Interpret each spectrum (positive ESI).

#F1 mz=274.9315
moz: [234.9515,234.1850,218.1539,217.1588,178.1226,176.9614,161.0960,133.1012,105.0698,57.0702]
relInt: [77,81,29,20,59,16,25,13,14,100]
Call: Low-mass fragments fit 57.0702 C4H9+. No confident formula. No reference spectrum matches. Retention 22.8 min.

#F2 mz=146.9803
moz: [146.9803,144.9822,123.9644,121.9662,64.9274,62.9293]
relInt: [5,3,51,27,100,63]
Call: Likely inorganic or metal-containing ion. Retention 22.9 min.

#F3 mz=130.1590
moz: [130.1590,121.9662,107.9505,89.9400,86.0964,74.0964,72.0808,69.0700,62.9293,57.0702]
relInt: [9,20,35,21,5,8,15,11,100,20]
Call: Tentative composition C8H20N+. Some main peaks are unassigned, so the spectrum may be mixed. Retention 23.1 min.

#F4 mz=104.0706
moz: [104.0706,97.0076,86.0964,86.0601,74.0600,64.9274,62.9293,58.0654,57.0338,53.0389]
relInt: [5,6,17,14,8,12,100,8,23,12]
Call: Ion C4H10NO2+, likely [M+H]+ of C4H9NO2; structure open. Some main peaks are unassigned, so the spectrum may be mixed. Retention 23.2 min.

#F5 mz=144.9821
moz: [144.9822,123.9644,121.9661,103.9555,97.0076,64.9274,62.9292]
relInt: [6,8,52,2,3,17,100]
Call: Likely inorganic or metal-containing ion. Retention 23.3 min.

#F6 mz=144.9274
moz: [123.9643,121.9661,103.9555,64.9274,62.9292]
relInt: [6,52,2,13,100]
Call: Likely inorganic or metal-containing ion. Retention 23.4 min.

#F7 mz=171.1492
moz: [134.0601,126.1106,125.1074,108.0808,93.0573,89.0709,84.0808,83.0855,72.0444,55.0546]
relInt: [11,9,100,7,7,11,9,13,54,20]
annotation: [null,null,"C7H13N2+ (C2H6O lost)","C7H10N+ (C2H9NO lost)",null,"C3H9N2O+ (C6H10 lost)","C5H10N+ (C4H9NO lost)","C6H11+ (C3H8N2O lost)","C3H6NO+ (C6H13N lost)","C4H7+"]
Call: Tentative composition C9H19N2O+. This spectrum alone may not be enough to confirm it. Retention 23.5 min.

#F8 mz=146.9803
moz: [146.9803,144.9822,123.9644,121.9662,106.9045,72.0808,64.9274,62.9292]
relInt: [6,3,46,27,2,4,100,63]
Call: Likely inorganic or metal-containing ion. Retention 23.6 min.

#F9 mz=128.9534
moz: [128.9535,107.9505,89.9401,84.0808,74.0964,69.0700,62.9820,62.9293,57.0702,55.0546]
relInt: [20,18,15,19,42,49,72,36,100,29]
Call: No confident formula. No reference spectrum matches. Retention 23.7 min.

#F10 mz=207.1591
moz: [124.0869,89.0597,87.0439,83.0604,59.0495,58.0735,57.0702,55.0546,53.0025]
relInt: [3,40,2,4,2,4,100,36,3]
annotation: [null,"C4H9O2+",null,null,null,null,"C4H9+","C4H7+",null]
Call: [M+H]+ of C10H22O4; best candidate, uncertain: Triethylene glycol monobutyl ether, CCCCOCCOCCOCCO. Retention 23.7 min.
Candidates for C10H22O4 [M+H]+, with the chance of each: Triethylene glycol monobutyl ether, CCCCOCCOCCOCCO, p=0.58; something else, p=0.42

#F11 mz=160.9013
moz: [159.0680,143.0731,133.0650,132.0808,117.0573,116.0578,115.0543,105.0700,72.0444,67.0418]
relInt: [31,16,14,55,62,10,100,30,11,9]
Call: No confident formula. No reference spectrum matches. Retention 23.8 min.

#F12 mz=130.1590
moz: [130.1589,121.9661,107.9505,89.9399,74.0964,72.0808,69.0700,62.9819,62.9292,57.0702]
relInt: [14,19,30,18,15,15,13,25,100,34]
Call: Tentative composition C8H20N+. Some main peaks are unassigned, so the spectrum may be mixed. Retention 23.9 min.

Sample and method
Sample origin: Escherichia coli
MS platform: Exactive (Thermo Scientific)
Preparation in this study: Extraction with chloroform:methanol:water (1:3:1) for HILIC (ZIC-pHILIC) or 2:1 chloroform:methanol for lipids (C30 reverse phase); UltiMate 3000 RSLC coupled to Exactive Orbitrap.
Project: MetaboLights MTBLS464 - GNPS Untargeted Metabolomics To Ascertain Antibiotic Modes of Action
Tags: Escherichia coli
